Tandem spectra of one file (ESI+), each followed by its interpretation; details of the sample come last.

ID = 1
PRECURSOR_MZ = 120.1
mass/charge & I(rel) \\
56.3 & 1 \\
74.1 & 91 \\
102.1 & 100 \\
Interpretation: Tentative composition C4H10NO3+. A better scan would help confirm this. Observed at 5.9 min. CE 35.

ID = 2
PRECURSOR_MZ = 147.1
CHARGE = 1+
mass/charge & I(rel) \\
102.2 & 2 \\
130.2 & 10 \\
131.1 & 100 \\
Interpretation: Tentative composition C5H11N2O3+. Another ion of the same compound would help confirm this. Observed at 5.7 min. CE 35.

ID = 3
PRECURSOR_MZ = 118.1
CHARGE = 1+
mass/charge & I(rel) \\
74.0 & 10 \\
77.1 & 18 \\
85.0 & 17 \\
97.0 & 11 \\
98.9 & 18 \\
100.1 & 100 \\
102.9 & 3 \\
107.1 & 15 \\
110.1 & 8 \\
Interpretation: Tentative composition C5H12NO2+. Observed at 7.2 min. CE 35.

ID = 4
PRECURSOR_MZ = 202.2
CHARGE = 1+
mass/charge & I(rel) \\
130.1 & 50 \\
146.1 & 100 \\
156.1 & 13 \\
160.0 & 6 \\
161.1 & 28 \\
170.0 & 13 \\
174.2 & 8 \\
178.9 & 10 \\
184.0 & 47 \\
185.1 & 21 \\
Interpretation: Tentative composition C11H24NO2+. A better scan would help confirm this. Observed at 7.5 min. CE 35.

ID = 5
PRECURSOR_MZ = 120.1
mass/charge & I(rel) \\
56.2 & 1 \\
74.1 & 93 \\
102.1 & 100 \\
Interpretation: Tentative composition C4H10NO3+. A better scan would help confirm this. Observed at 5.8 min. CE 35.

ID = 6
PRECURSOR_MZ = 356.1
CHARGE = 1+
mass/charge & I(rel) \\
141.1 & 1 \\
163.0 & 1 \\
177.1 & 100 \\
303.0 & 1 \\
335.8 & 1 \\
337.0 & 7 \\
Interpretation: Tentative composition C12H22NO11+. Another ion of the same compound would help confirm this. Observed at 7.0 min. CE 35.

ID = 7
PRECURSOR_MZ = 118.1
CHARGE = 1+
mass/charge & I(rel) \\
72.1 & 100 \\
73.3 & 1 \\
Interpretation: Tentative composition C5H12NO2+. Observed at 7.1 min. CE 35.

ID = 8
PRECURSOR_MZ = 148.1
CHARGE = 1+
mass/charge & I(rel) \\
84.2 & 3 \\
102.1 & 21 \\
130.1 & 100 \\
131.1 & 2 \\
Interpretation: Tentative composition C5H10NO4+. A better scan would help confirm this. Observed at 6.1 min. CE 35.

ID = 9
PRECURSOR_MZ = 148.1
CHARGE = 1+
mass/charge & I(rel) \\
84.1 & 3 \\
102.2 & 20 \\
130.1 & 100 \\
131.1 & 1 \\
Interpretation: Tentative composition C5H10NO4+. A better scan would help confirm this. Observed at 6.0 min. CE 35.

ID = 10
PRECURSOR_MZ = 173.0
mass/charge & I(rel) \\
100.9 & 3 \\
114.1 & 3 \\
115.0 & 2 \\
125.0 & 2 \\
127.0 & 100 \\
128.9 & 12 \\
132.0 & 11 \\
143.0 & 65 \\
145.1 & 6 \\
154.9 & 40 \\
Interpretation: Reads as inorganic or metal-containing ion. A better scan would help confirm this. Observed at 7.3 min. CE 35.

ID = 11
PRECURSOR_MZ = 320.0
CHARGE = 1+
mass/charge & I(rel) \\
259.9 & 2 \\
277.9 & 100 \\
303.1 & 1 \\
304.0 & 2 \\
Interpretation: Reads as inorganic or metal-containing ion. Observed at 7.3 min. CE 35.

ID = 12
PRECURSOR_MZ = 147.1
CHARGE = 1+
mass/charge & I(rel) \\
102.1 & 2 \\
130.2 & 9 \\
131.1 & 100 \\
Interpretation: Tentative composition C5H11N2O3+. Another ion of the same compound would help confirm this. Observed at 5.8 min. CE 35.

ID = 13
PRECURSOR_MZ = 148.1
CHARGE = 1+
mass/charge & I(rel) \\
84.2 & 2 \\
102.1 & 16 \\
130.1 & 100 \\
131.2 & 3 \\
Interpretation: Tentative composition C5H10NO4+. A better scan would help confirm this. Observed at 6.1 min. CE 35.

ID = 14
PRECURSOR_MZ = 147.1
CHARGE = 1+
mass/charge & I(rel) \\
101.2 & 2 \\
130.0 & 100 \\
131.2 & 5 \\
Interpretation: Tentative composition C5H11N2O3+. Another ion of the same compound would help confirm this. Observed at 5.8 min. CE 35.

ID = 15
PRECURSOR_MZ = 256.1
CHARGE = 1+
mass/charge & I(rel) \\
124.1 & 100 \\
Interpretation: Ion formula C11H14NO6+; adduct and structure open. A better scan would help confirm this. Observed at 7.1 min. CE 35.

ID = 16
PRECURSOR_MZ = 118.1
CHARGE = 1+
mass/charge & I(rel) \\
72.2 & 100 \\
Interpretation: Tentative composition C5H12NO2+. Observed at 7.9 min. CE 35.

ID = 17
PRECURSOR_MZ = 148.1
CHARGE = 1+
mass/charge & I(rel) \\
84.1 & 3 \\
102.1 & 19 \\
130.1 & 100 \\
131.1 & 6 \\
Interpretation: Tentative composition C5H10NO4+. A better scan would help confirm this. Observed at 5.9 min. CE 35.

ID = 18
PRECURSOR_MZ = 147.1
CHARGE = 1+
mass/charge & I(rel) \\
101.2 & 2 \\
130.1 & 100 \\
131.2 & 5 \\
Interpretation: Tentative composition C5H11N2O3+. Another ion of the same compound would help confirm this. Observed at 5.8 min. CE 35.

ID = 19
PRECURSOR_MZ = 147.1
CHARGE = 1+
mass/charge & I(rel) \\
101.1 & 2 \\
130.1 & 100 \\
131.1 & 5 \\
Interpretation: Tentative composition C5H11N2O3+. Another ion of the same compound would help confirm this. Observed at 5.7 min. CE 35.

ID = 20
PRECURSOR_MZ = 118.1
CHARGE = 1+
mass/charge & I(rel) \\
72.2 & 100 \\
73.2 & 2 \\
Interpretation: Tentative composition C5H12NO2+. Observed at 7.2 min. CE 35.

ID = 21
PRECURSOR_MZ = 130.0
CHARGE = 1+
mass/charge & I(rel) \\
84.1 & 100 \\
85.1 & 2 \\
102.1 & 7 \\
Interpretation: Tentative composition C5H8NO3+. Another ion of the same compound would help confirm this. Observed at 5.8 min. CE 35.

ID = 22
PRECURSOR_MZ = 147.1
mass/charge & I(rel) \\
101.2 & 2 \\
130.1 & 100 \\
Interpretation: Tentative composition C5H11N2O3+. A better scan would help confirm this. Observed at 5.9 min. CE 35.

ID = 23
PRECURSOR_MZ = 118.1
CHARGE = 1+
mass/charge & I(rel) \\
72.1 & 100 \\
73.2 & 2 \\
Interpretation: Tentative composition C5H12NO2+. Observed at 7.1 min. CE 35.

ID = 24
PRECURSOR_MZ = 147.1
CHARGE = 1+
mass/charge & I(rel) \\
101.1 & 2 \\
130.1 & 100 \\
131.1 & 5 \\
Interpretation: Tentative composition C5H11N2O3+. Another ion of the same compound would help confirm this. Observed at 5.7 min. CE 35.

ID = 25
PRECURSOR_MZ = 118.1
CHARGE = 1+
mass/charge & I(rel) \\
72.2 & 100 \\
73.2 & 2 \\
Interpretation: Tentative composition C5H12NO2+. A better scan would help confirm this. Observed at 7.1 min. CE 35.

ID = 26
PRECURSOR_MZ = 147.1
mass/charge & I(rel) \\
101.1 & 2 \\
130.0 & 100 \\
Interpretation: Tentative composition C5H11N2O3+. A better scan would help confirm this. Observed at 5.9 min. CE 35.

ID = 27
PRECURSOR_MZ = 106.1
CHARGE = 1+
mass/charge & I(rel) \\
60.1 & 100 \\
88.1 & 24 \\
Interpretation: Ion formula C3H8NO3+; adduct and structure open. A better scan would help confirm this. Observed at 5.7 min. CE 35.

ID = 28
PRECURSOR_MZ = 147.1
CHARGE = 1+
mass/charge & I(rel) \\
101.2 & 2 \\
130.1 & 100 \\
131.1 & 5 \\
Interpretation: Tentative composition C5H11N2O3+. Another ion of the same compound would help confirm this. Observed at 5.7 min. CE 35.

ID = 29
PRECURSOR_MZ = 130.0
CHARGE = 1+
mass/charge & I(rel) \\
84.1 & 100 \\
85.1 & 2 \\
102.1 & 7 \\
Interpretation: Tentative composition C5H8NO3+. Another ion of the same compound would help confirm this. Observed at 5.8 min. CE 35.

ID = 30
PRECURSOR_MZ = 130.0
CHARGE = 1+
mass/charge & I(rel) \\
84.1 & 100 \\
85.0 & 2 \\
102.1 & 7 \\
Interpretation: Tentative composition C5H8NO3+. Observed at 5.7 min. CE 35.

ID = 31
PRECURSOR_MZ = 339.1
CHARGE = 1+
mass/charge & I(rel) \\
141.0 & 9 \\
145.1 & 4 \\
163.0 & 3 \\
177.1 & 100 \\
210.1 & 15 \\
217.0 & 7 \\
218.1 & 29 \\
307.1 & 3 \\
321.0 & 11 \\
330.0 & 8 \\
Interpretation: Tentatively ascorbyl glucoside, O=C1OC(C(O)CO)C(O)=C1OC1OC(CO)C(O)C(O)C1O or a related isomer (C12H18O11, [M+H]+). A better scan would help confirm this. Observed at 7.0 min. CE 35.
Chance of each structure for C12H18O11 [M+H]+: ascorbyl glucoside, O=C1OC(C(O)CO)C(O)=C1OC1OC(CO)C(O)C(O)C1O 0.58 | other 0.42

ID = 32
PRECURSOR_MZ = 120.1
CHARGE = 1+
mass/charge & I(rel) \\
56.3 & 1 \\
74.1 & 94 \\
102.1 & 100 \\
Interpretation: Tentative composition C4H10NO3+. A better scan would help confirm this. Observed at 5.8 min. CE 35.

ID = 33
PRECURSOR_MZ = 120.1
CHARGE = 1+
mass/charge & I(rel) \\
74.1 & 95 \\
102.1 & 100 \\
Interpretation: Tentative composition C4H10NO3+. A better scan would help confirm this. Observed at 5.8 min. CE 35.

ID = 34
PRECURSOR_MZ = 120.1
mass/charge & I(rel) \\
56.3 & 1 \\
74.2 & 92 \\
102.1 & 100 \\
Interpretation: Tentative composition C4H10NO3+. A better scan would help confirm this. Observed at 5.9 min. CE 35.

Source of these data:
Listed for the study as a whole: Physcomitrium patens, blank sample
Mass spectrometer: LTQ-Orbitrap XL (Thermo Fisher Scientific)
This injection: strain: Gransden; treatment: 18O treatment; organism: Physcomitrium patens
Study: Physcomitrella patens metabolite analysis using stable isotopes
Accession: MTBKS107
